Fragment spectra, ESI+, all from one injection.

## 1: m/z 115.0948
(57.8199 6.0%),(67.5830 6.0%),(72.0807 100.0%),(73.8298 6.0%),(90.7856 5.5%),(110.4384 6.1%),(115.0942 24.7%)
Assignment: Tentatively Caprolactam, OC1=NCCCCC1 (C6H11NO, [M+H]+). What was isolated is the M+1 isotope of that ion. Confidence 0.51. Retention time: 9.5 min.

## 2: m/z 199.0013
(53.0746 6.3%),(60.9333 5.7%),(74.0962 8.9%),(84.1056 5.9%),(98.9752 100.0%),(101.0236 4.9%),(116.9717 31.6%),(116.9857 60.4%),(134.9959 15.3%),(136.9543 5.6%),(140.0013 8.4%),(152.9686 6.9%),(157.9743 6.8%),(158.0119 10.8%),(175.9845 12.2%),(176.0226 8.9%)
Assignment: Reads as inorganic or metal-containing ion. Confidence 0.80. Retention time: 10.5 min.

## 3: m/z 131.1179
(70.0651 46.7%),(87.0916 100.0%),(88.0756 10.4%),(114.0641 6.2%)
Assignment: Ion C6H15N2O+, likely [M+H]+ of C6H14N2O; structure open. Confidence 0.84. Retention time: 13.9 min.
Peaks: 88.0756 C4H10NO+ (loss of C2H5N) | 87.0916 C4H11N2+ (loss of C2H4O) | 70.0651 C4H8N+ (loss of C2H7NO)

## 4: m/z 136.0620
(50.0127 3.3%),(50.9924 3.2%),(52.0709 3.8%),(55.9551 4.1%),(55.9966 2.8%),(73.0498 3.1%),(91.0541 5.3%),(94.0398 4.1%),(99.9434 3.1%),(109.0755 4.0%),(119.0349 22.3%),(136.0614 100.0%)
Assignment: Composition C5H6N5+; not identified further. Retention time: 14.9 min.

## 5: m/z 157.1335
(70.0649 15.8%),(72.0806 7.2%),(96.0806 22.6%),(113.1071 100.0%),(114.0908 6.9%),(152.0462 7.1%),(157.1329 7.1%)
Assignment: Ion C8H17N2O+, likely [M+H]+ of C8H16N2O; structure open. Confidence 0.87. Retention time: 15.3 min.
Peaks: 157.1329 C8H17N2O+ precursor | 114.0908 C6H12NO+ (loss of C2H5N) | 113.1071 C6H13N2+ (loss of C2H4O) | 96.0806 C6H10N+ (loss of C2H7NO) | 72.0806 C4H10N+ (loss of C4H7NO) | 70.0649 C4H8N+ (loss of C4H9NO)

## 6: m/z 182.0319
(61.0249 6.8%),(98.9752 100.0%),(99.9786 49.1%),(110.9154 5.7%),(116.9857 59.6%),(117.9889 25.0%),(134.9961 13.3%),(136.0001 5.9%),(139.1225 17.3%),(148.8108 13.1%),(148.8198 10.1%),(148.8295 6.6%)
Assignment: Reads as inorganic or metal-containing ion. Confidence 0.80. Retention time: 15.8 min.

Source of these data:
Acquired on: Thermo Fusion
Material: metabolite standards
Run type: standard
Method: positive ion mode
Project: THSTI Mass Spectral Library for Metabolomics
Keywords: metabolomics, standards
